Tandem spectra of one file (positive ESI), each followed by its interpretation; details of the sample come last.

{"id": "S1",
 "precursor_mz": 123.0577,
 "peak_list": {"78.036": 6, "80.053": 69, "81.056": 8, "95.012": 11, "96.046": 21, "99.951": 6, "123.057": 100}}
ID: Losses from the precursor: HCN to 96.046, HNCO to 80.053. Retention time: 7.8 min.

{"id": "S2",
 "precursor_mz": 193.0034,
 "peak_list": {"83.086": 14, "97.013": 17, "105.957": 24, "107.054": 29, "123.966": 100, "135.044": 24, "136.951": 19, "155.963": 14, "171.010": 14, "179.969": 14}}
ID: Unassigned. Retention time: 8.5 min.

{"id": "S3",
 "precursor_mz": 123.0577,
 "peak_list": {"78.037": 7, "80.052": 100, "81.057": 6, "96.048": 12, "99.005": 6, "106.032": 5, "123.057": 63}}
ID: Losses from the precursor: HCN to 96.048, HNCO to 80.052. Retention time: 8.3 min.

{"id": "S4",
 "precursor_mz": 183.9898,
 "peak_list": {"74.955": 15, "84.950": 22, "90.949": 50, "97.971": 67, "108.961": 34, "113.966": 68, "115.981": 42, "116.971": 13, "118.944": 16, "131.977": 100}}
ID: Reads as inorganic or metal-containing ion. Confidence 0.80. Retention time: 7.8 min.

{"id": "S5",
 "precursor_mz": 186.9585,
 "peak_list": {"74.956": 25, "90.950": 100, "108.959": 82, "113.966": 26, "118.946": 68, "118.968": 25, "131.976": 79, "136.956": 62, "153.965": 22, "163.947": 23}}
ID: Reads as inorganic or metal-containing ion. Confidence 0.80. Retention time: 7.7 min.

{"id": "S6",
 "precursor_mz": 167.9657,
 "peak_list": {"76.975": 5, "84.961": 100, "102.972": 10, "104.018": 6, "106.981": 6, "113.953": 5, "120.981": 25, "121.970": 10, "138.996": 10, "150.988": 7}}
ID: Reads as inorganic or metal-containing ion. Confidence 0.80. Retention time: 8.7 min.

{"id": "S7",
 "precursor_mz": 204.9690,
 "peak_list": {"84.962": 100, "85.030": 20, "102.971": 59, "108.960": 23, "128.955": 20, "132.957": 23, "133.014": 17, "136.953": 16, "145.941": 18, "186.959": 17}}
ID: Losses from the precursor: H2O to 186.959. Retention time: 8.1 min.

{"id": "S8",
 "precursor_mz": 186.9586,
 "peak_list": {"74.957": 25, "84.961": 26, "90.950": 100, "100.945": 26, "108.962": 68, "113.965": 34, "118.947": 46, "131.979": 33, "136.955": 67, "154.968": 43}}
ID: Reads as inorganic or metal-containing ion. Confidence 0.80. Retention time: 8.3 min.

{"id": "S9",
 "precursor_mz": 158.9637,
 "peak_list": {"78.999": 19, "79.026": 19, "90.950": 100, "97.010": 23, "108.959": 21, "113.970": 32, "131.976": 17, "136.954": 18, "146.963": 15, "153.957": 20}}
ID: Reads as inorganic or metal-containing ion. This scan alone may not settle the call. Confidence 0.78. Retention time: 7.9 min.

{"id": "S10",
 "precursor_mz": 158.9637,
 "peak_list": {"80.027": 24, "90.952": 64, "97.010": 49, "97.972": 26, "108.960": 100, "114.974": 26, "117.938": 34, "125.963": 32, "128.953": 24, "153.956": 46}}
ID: Reads as inorganic or metal-containing ion. Confidence 0.80. Retention time: 8.5 min.

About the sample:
Mass spectrometer: maXis
Run type: pooled QC
Method: aqueous extract
Study: Molecular changes associated with cutaneous leishmaniasis
Repository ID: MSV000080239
